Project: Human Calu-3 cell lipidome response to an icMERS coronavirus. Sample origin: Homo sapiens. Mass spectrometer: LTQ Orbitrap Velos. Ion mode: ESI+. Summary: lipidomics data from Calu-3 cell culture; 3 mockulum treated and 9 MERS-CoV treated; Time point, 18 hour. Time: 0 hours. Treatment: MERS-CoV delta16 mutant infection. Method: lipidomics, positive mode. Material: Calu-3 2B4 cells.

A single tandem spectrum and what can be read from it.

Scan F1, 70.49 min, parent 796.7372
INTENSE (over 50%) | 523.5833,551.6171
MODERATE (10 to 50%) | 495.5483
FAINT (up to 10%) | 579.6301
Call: Best ion formula, uncertain: C49H98NO6+. This scan alone may not settle the call.
